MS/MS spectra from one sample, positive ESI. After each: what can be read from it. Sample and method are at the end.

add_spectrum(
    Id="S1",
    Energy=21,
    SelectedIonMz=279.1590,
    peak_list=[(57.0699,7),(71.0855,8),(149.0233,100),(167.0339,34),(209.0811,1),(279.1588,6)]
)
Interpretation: [M+H]+ of C16H22O4; best candidate, uncertain: MEHP, CCCCC(CC)COC(=O)c1ccccc1C(=O)O. Likely class: Benzene and substituted derivatives. RT = 17.2 min.
Peak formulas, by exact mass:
- m/z 57.0699 C4H9+
- m/z 71.0855 C5H11+
- m/z 149.0233 C8H5O3+
- m/z 167.0339 C8H7O4+
- m/z 279.1588 C16H23O4+ (precursor)
Possible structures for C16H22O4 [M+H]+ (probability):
- MEHP, CCCCC(CC)COC(=O)c1ccccc1C(=O)O (0.67)
- Octyl hydrogen phthalate, CCCCCCCCOC(=O)c1ccccc1C(=O)O (0.04)
- something else (0.29)

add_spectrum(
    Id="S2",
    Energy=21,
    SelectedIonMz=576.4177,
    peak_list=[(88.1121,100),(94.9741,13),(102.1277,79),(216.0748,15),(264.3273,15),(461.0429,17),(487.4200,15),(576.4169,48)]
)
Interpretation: Formula: undetermined. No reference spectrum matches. RT = 17.2 min

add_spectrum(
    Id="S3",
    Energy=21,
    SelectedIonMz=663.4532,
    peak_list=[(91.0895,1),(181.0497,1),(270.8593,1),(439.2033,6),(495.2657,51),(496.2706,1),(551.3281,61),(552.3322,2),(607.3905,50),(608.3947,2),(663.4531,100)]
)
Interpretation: [M+H]+ of C42H63O4P, probably Tris(2,4-di-tert-butylphenyl)phosphate, CC(C)(C)c1ccc(OP(=O)(Oc2ccc(C(C)(C)C)cc2C(C)(C)C)Oc2ccc(C(C)(C)C)cc2C(C)(C)C)c(C(C)(C)C)c1. RT = 17.2 min.
Peak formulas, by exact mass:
- m/z 439.2033 C26H32O4P+
- m/z 495.2657 C30H40O4P+
- m/z 551.3281 C34H48O4P+
- m/z 607.3905 C38H56O4P+ (C4H8 lost)
- m/z 663.4531 C42H64O4P+ (precursor)
Possible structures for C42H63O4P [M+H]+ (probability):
- Tris(2,4-di-tert-butylphenyl)phosphate, CC(C)(C)c1ccc(OP(=O)(Oc2ccc(C(C)(C)C)cc2C(C)(C)C)Oc2ccc(C(C)(C)C)cc2C(C)(C)C)c(C(C)(C)C)c1 (0.81)
- something else (0.19)

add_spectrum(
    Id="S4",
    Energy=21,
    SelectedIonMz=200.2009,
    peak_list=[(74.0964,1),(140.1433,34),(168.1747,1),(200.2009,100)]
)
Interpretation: C12H26NO+; most likely C12H25NO as [M+H]+. No structure assigned. RT = 17.2 min.
Peak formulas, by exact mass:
- m/z 140.1433 C9H18N+ (C3H8O lost)
- m/z 200.2009 C12H26NO+ (precursor)

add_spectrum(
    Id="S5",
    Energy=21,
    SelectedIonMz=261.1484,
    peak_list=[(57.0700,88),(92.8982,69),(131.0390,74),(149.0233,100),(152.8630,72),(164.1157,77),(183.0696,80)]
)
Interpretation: Best ion formula, uncertain: C16H21O3+. RT = 17.2 min

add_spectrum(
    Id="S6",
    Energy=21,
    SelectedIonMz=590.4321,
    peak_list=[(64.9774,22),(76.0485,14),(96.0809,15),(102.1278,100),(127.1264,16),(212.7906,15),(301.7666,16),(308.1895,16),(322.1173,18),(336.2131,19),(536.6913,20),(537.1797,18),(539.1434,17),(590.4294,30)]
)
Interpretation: Formula: undetermined. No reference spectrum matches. RT = 17.2 min

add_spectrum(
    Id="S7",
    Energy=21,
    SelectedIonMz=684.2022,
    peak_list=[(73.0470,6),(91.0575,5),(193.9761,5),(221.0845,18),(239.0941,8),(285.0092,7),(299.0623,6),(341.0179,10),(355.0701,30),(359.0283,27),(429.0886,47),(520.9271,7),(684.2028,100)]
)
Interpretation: Reads as siloxane background ion. RT = 17.2 min

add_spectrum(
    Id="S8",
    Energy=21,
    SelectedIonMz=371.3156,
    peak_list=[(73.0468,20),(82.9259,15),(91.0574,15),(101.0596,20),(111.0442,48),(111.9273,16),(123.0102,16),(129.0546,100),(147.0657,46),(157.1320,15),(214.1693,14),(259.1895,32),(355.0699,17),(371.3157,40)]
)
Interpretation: [M+H]+ of C22H42O4, probably Di(2-ethylhexyl) adipate, CCCCC(CC)COC(=O)CCCCC(=O)OCC(CC)CCCC. This scan alone may not settle the call. RT = 17.3 min.
Peak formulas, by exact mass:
- m/z 101.0596 C5H9O2+
- m/z 111.0442 C6H7O2+
- m/z 129.0546 C6H9O3+
- m/z 147.0657 C6H11O4+
- m/z 259.1895 C14H27O4+ (piece *OC(=O)CCCCC(=O)OCC(CC)CCCC)
- m/z 371.3157 C22H43O4+ (precursor)
Possible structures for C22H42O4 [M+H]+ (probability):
- Di(2-ethylhexyl) adipate, CCCCC(CC)COC(=O)CCCCC(=O)OCC(CC)CCCC (0.70)
- Dioctyl adipate, CCCCCCCCOC(=O)CCCCC(=O)OCCCCCCCC (0.06)
- something else (0.24)

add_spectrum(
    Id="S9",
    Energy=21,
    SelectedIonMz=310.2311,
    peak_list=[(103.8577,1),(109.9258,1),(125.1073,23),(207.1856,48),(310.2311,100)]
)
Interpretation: Best ion formula, uncertain: C17H32N3S+. This scan alone may not settle the call. RT = 17.2 min.
Peak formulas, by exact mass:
- m/z 125.1073 C7H13N2+
- m/z 207.1856 C13H23N2+
- m/z 310.2311 C17H32N3S+ (precursor)
Possible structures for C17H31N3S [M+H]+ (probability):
- N,N'-dicyclohexylthiomorpholine-4-carboximidamide, C1CCC(N=C(NC2CCCCC2)N2CCSCC2)CC1 (0.19)
- something else (0.81)

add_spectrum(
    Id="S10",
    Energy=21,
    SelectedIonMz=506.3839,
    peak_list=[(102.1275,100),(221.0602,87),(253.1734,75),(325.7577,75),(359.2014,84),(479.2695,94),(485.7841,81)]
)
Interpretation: Best ion formula, uncertain: C30H52NO5+. Some main peaks are unassigned, so the spectrum may be mixed. RT = 17.3 min

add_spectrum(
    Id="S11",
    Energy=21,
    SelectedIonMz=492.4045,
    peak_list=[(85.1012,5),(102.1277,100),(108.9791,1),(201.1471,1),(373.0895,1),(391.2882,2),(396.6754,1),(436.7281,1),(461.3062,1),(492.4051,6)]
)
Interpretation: [M+H]+ of C30H53NO4; best candidate, uncertain: CCCCCCNC(=O)CCC(C)C1CCC2C3C(O)CC4CC(O)CCC4(C)C3CC(O)C12C. RT = 17.2 min.
Peak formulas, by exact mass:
- m/z 85.1012 C6H13+
- m/z 102.1277 C6H16N+
- m/z 492.4051 C30H54NO4+ (precursor)
Possible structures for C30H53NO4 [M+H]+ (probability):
- CCCCCCNC(=O)CCC(C)C1CCC2C3C(O)CC4CC(O)CCC4(C)C3CC(O)C12C (0.51)
- CCCCCCNC(=O)CCC(C)C1CCC2C3C(O)C(O)C4CC(O)CCC4(C)C3CCC12C (in silico) (0.04)
- something else (0.45)

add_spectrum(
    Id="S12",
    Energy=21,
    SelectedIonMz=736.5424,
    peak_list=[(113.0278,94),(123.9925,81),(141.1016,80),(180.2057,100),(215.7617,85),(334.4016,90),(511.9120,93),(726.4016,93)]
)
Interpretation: Best ion formula, uncertain: C51H71NNaO+. This scan alone may not settle the call. Some main peaks are unassigned, so the spectrum may be mixed. RT = 17.3 min

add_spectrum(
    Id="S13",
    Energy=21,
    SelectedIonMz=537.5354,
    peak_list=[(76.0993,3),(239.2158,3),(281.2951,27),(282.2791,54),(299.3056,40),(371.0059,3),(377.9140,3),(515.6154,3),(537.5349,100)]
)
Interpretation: [M+H]+ of C34H68N2O2; probably N-[2-(hexadecanoylamino)ethyl]hexadecanamide, CCCCCCCCCCCCCCCC(=O)NCCNC(=O)CCCCCCCCCCCCCCC or a near isomer. RT = 17.3 min.
Peak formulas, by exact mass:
- m/z 281.2951 C18H37N2+
- m/z 282.2791 C18H36NO+
- m/z 299.3056 C18H39N2O+
- m/z 537.5349 C34H69N2O2+ (precursor)
Possible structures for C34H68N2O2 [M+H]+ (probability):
- N-[2-(hexadecanoylamino)ethyl]hexadecanamide, CCCCCCCCCCCCCCCC(=O)NCCNC(=O)CCCCCCCCCCCCCCC (0.72)
- 2-hexyl-N-[2-(2-hexyldecanoylamino)ethyl]decanamide, CCCCCCCCC(CCCCCC)C(=O)NCCNC(=O)C(CCCCCC)CCCCCCCC (0.04)
- something else (0.24)

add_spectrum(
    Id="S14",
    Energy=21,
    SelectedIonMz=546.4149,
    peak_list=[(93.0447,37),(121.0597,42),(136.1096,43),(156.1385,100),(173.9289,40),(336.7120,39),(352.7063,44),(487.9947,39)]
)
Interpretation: Best ion formula, uncertain: C33H56NO5+. This scan alone may not settle the call. Some main peaks are unassigned, so the spectrum may be mixed. RT = 17.2 min

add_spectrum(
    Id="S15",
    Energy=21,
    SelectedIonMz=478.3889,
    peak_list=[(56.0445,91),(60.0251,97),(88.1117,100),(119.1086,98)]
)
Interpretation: Best ion formula, uncertain: C29H52NO4+. Some main peaks are unassigned, so the spectrum may be mixed. RT = 17.2 min

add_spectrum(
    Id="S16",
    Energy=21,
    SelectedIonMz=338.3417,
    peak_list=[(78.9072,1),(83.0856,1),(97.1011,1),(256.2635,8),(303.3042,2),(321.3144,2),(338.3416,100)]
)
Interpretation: C22H44NO+; most likely C22H43NO as [M+H]+. No structure assigned. RT = 17.3 min.
Peak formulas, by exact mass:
- m/z 83.0856 C6H11+
- m/z 97.1011 C7H13+
- m/z 256.2635 C16H34NO+ (C6H10 lost)
- m/z 303.3042 C22H39+ (H2O + NH3 lost)
- m/z 321.3144 C22H41O+ (NH3 lost)
- m/z 338.3416 C22H44NO+ (precursor)
Possible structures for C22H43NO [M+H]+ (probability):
- N-cyclohexylhexadecanamide, CCCCCCCCCCCCCCCC(=O)NC1CCCCC1 (0.11)
- something else (0.89)

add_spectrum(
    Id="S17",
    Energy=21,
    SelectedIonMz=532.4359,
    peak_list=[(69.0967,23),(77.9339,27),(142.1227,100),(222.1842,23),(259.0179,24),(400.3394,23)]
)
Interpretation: Best ion formula, uncertain: C33H58NO4+. This scan alone may not settle the call. RT = 17.2 min.
Peak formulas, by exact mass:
- m/z 142.1227 C8H16NO+
- m/z 222.1842 C14H24NO+

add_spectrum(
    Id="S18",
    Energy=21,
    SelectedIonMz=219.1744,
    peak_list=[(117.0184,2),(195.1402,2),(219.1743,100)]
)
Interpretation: Best ion formula, uncertain: C15H23O+. This scan alone may not settle the call. RT = 17.2 min

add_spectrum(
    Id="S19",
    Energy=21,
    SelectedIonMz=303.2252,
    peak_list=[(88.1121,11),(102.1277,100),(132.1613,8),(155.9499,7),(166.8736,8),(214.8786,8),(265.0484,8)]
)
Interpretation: Formula: undetermined. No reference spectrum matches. RT = 17.2 min

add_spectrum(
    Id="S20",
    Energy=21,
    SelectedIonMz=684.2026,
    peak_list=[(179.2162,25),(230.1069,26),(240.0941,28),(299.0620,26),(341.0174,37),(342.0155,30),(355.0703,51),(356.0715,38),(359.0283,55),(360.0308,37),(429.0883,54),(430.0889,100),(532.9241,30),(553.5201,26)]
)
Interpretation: Reads as siloxane background ion. RT = 17.2 min

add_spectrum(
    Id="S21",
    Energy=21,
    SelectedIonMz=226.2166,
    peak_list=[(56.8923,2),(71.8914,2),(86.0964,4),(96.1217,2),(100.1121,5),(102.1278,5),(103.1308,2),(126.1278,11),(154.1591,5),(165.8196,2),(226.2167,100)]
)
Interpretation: Best ion formula, uncertain: C14H28NO+. RT = 17.3 min.
Peak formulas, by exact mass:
- m/z 86.0964 C5H12N+
- m/z 100.1121 C6H14N+
- m/z 102.1278 C6H16N+
- m/z 126.1278 C8H16N+
- m/z 154.1591 C10H20N+ (C4H8O lost)
- m/z 226.2167 C14H28NO+ (precursor)

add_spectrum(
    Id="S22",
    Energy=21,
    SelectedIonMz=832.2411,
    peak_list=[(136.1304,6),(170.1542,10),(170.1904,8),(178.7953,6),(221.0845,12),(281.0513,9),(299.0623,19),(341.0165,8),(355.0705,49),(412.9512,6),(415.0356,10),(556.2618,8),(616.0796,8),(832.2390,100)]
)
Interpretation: Formula: undetermined. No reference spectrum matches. RT = 17.3 min

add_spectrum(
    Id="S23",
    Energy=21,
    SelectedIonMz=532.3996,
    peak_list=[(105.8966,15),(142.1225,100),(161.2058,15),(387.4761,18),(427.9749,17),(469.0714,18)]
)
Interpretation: Ranked ion formulas (unconfirmed): C32H54NO5+ (score 0.09, explains 33%). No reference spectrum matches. RT = 17.2 min

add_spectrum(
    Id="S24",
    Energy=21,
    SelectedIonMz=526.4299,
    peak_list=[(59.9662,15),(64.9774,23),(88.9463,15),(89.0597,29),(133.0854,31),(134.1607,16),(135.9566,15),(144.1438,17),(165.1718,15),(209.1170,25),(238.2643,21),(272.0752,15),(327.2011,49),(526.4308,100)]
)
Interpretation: Best ion formula, uncertain: C27H60NO8+. This scan alone may not settle the call. RT = 17.2 min

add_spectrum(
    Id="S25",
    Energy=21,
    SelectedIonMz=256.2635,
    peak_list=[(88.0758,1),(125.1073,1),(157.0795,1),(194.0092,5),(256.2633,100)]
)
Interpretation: The ion is C16H34NO+. May be an in-source fragment. RT = 17.2 min

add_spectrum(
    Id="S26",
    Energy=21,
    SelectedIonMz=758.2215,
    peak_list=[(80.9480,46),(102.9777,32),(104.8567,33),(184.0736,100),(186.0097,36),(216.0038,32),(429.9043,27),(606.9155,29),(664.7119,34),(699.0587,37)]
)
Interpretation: Reads as siloxane background ion. This scan alone may not settle the call. RT = 17.2 min

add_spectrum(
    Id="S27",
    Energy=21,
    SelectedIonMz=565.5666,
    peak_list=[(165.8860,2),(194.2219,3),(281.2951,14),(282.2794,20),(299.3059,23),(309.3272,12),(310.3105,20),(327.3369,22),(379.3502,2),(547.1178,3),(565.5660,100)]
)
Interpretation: [M+H]+ of C36H72N2O2; probably N-[2-(hexadecanoylamino)ethyl]octadecanamide, CCCCCCCCCCCCCCCCCC(=O)NCCNC(=O)CCCCCCCCCCCCCCC or a near isomer. RT = 17.2 min.
Peak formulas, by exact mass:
- m/z 281.2951 C18H37N2+
- m/z 282.2794 C18H36NO+
- m/z 299.3059 C18H39N2O+
- m/z 309.3272 C20H41N2+
- m/z 310.3105 C20H40NO+
- m/z 327.3369 C20H43N2O+
- m/z 565.5660 C36H73N2O2+ (precursor)
Possible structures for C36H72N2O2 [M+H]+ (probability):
- N-[2-(hexadecanoylamino)ethyl]octadecanamide, CCCCCCCCCCCCCCCCCC(=O)NCCNC(=O)CCCCCCCCCCCCCCC (0.72)
- something else (0.28)

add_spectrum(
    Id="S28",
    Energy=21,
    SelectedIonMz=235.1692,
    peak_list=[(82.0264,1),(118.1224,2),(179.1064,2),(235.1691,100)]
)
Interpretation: Best ion formula, uncertain: C15H23O2+. This scan alone may not settle the call. RT = 17.3 min

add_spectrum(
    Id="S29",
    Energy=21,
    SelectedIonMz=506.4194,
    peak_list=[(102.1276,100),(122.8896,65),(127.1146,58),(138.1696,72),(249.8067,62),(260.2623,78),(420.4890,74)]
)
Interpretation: Best ion formula, uncertain: C31H56NO4+. This scan alone may not settle the call. Some main peaks are unassigned, so the spectrum may be mixed. The spectrum may be mixed. RT = 17.2 min

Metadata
Sample origin: Homo sapiens; human cytomegalovirus
Instrument: Thermo Orbitrap Exploris 240
Study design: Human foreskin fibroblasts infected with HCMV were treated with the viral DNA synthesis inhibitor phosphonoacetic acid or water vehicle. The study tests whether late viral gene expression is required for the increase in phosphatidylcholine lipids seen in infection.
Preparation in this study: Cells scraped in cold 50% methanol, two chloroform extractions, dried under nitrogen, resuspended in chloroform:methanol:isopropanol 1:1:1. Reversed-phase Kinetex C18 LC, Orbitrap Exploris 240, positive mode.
Run details: material: cultured primary fibroblast cells; method: positive mode, reversed phase C18; time: 72 hours post infection; strain: primary human foreskin fibroblasts (HFF); treatment: HCMV infection with vehicle (water)
Dataset: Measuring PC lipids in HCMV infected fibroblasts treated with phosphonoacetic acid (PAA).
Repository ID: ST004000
